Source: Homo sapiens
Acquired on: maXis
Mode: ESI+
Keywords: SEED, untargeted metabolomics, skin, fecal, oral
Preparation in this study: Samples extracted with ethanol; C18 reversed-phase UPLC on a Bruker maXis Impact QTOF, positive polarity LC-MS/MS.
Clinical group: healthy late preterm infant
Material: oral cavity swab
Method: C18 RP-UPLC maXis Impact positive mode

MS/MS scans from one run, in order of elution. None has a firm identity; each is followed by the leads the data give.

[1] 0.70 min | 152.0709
65.0388:12[C5H5+] 92.0494:18[C6H6N+] 93.0334:28[C6H5O+] 93.0568:9 109.0519:10 110.0596:100[C6H8NO+] 111.0439:12[C6H7O2+] 111.0627:7 121.0399:12 152.0717:9[C8H10NO2+ (precursor)]
Result: Likely Acetaminophen, CC(=O)Nc1ccc(O)cc1 (C8H9NO2, [M+H]+). Confidence 0.89.
Candidates for C8H9NO2 [M+H]+, with the chance of each: Acetaminophen, CC(=O)Nc1ccc(O)cc1 0.89; none of these 0.11

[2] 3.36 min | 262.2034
93.0700:16[C7H9+] 95.0880:16 97.0647:16[C6H9O+] 105.0700:16[C8H9+] 107.0847:19[C8H11+] 109.1019:75[C8H13+] 121.1019:18[C9H13+] 123.0816:74[C8H11O+] 125.0966:16[C8H13O+] 127.1147:29 133.1016:36[C10H13+] 149.1334:20[C11H17+] 151.1126:100[C10H15O+] 209.1545:46[C13H21O2+]
Result: C13H28NO4+; most likely C13H24O4 as [M+NH4]+. No structure assigned. Confidence 0.85.

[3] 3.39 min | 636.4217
89.0597:40[C4H9O2+] 133.0865:100[C6H13O3+] 177.1135:47[C8H17O4+] 221.1402:12[C10H21O5+] 267.1595:8[C15H23O4+] 321.1304:8 321.1680:7 323.1506:8[C17H23O6+] 337.1085:11 365.1463:6 397.2505:7 591.3628:33[C26H55O14+] 592.3646:9 636.4197:80[C28H62NO14+ (precursor)]
Result: C28H62NO14+; most likely C28H58O14 as [M+NH4]+. No structure assigned. Confidence 0.72.
Candidates for C28H58O14 [M+NH4]+, with the chance of each: CCOCCOCCOCCOCCOCCOCCOCCOCCOCCOCCOCCOCCOCCO 0.44; none of these 0.56

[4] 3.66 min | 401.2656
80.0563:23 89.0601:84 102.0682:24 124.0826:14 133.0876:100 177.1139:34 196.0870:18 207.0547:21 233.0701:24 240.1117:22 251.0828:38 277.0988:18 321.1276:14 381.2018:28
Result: Small ions: 89.0601 C4H9O2+. Often a marker: 89.0601 (polyethylene glycol unit); isomers are possible.

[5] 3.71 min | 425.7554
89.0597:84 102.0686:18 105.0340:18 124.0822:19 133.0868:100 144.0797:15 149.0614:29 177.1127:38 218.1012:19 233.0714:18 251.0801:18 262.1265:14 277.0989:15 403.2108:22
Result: Small ions: 89.0597 C4H9O2+. Often a marker: 89.0597 (polyethylene glycol unit); isomers are possible.

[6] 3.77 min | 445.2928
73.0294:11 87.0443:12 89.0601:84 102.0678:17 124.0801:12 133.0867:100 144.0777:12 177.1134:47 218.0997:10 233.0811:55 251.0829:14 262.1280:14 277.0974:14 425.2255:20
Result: Small ions: 89.0601 C4H9O2+, 87.0443 C4H7O2+, 73.0294 C3H5O2+. Often a marker: 89.0601 (polyethylene glycol unit); isomers are possible.

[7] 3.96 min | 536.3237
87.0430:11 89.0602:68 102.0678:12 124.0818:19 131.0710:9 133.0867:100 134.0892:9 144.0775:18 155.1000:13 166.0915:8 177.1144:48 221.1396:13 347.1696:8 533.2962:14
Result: Small ions: 89.0602 C4H9O2+, 87.0430 C4H7O2+. Often a marker: 89.0602 (polyethylene glycol unit); isomers are possible.

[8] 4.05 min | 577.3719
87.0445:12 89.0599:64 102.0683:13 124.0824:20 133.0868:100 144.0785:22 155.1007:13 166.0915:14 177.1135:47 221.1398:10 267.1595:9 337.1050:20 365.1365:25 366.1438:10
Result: Small ions: 89.0599 C4H9O2+, 87.0445 C4H7O2+. Often a marker: 89.0599 (polyethylene glycol unit); isomers are possible.

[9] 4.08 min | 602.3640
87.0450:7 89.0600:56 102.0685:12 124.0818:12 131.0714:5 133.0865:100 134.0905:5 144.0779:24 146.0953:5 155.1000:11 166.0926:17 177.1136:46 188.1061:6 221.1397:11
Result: Small ions: 89.0600 C4H9O2+, 87.0450 C4H7O2+. Often a marker: 89.0600 (polyethylene glycol unit); isomers are possible.

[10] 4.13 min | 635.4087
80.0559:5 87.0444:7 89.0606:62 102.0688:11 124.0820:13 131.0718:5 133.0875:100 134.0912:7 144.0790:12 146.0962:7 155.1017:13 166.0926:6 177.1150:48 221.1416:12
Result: Small ions: 89.0606 C4H9O2+, 87.0444 C4H7O2+. Often a marker: 89.0606 (polyethylene glycol unit); isomers are possible.

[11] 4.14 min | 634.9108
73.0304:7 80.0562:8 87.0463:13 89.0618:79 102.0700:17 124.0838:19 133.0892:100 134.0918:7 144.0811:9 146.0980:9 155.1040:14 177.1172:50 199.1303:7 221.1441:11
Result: Small ions: 146.0980 C10H12N+, 144.0811 C10H10N+.

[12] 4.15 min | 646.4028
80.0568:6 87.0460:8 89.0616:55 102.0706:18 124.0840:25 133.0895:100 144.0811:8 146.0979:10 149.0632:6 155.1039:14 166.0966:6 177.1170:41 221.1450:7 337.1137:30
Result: Small ions: 146.0979 C10H12N+, 144.0811 C10H10N+.

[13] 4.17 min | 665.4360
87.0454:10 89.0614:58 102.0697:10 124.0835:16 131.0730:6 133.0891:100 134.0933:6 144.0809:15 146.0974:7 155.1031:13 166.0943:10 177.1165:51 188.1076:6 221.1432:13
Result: Small ions: 146.0974 C10H12N+, 89.0614 C4H9O2+, 87.0454 C4H7O2+. Often a marker: 89.0614 (polyethylene glycol unit); isomers are possible.

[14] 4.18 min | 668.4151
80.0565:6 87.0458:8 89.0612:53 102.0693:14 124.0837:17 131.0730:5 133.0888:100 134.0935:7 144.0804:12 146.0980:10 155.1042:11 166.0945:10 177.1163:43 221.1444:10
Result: Small ions: 146.0980 C10H12N+, 89.0612 C4H9O2+. Often a marker: 89.0612 (polyethylene glycol unit); isomers are possible.

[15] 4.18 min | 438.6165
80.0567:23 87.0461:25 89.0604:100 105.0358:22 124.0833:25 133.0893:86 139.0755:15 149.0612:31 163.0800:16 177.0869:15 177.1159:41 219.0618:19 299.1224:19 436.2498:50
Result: Small ions: 89.0604 C4H9O2+. Often a marker: 89.0604 (polyethylene glycol unit); isomers are possible.

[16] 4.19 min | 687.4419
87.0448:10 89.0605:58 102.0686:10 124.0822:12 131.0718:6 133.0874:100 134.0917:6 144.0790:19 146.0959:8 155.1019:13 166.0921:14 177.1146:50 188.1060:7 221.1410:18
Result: Small ions: 89.0605 C4H9O2+, 87.0448 C4H7O2+. Often a marker: 89.0605 (polyethylene glycol unit); isomers are possible.

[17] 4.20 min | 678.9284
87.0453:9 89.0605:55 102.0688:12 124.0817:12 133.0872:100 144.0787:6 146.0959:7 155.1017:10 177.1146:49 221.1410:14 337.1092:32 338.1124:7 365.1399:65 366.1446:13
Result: Small ions: 89.0605 C4H9O2+, 87.0453 C4H7O2+. Often a marker: 89.0605 (polyethylene glycol unit); isomers are possible.

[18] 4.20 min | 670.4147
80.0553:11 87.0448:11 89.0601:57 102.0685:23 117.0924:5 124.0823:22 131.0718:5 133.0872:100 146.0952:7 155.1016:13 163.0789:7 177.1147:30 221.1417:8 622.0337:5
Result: Small ions: 117.0924 C6H13O2+, 89.0601 C4H9O2+, 87.0448 C4H7O2+. Often a marker: 89.0601 (polyethylene glycol unit); isomers are possible.

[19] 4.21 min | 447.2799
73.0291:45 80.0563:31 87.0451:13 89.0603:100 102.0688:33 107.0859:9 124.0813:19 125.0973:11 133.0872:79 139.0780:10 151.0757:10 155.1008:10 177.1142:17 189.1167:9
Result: Small ions: 107.0859 C8H11+, 89.0603 C4H9O2+, 87.0451 C4H7O2+, 73.0291 C3H5O2+. Often a marker: 89.0603 (polyethylene glycol unit); isomers are possible.

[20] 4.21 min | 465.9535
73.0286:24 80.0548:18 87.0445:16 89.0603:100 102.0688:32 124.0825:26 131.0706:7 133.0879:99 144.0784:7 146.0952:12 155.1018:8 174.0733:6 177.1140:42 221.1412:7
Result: Small ions: 89.0603 C4H9O2+, 87.0445 C4H7O2+, 73.0286 C3H5O2+. Often a marker: 89.0603 (polyethylene glycol unit); isomers are possible.

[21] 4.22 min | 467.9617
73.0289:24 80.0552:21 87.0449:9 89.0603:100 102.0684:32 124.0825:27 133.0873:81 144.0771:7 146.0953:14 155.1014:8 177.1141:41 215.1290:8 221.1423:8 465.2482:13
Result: Small ions: 89.0603 C4H9O2+, 87.0449 C4H7O2+, 73.0289 C3H5O2+. Often a marker: 89.0603 (polyethylene glycol unit); isomers are possible.

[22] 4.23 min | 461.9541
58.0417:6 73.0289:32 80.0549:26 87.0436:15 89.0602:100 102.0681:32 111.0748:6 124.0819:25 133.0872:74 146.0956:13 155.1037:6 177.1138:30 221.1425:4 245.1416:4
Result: Small ions: 89.0602 C4H9O2+, 87.0436 C4H7O2+, 73.0289 C3H5O2+. Often a marker: 89.0602 (polyethylene glycol unit); isomers are possible.

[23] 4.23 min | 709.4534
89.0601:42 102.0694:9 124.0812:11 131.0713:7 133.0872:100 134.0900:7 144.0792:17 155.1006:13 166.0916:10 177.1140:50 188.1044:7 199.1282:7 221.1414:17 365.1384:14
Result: Small ions: 89.0601 C4H9O2+. Often a marker: 89.0601 (polyethylene glycol unit); isomers are possible.

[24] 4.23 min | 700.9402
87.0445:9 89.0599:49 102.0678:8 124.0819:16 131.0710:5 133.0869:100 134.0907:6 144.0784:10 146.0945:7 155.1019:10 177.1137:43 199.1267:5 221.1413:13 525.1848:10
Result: Small ions: 89.0599 C4H9O2+, 87.0445 C4H7O2+. Often a marker: 89.0599 (polyethylene glycol unit); isomers are possible.

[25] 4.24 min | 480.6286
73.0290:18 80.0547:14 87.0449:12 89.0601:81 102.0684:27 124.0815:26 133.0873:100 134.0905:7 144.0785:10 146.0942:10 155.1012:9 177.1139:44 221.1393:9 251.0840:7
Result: Small ions: 89.0601 C4H9O2+, 87.0449 C4H7O2+, 73.0290 C3H5O2+. Often a marker: 89.0601 (polyethylene glycol unit); isomers are possible.

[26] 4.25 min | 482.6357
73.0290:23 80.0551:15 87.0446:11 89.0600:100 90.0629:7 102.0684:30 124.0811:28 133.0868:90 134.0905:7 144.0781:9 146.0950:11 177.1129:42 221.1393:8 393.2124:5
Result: Small ions: 89.0600 C4H9O2+, 87.0446 C4H7O2+, 73.0290 C3H5O2+. Often a marker: 89.0600 (polyethylene glycol unit); isomers are possible.

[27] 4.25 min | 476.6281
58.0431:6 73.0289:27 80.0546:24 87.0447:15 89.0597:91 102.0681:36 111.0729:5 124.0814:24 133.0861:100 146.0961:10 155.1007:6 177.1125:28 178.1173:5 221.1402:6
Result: Small ions: 89.0597 C4H9O2+, 87.0447 C4H7O2+, 73.0289 C3H5O2+. Often a marker: 89.0597 (polyethylene glycol unit); isomers are possible.

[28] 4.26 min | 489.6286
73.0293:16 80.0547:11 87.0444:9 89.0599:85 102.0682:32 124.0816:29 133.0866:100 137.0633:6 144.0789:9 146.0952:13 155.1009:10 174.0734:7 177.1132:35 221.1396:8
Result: Small ions: 89.0599 C4H9O2+, 87.0444 C4H7O2+, 73.0293 C3H5O2+. Often a marker: 89.0599 (polyethylene glycol unit); isomers are possible.

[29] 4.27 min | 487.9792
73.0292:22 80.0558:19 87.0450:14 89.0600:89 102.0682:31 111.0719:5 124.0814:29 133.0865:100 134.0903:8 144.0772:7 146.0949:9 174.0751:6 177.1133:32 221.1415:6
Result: Small ions: 89.0600 C4H9O2+, 87.0450 C4H7O2+, 73.0292 C3H5O2+. Often a marker: 89.0600 (polyethylene glycol unit); isomers are possible.
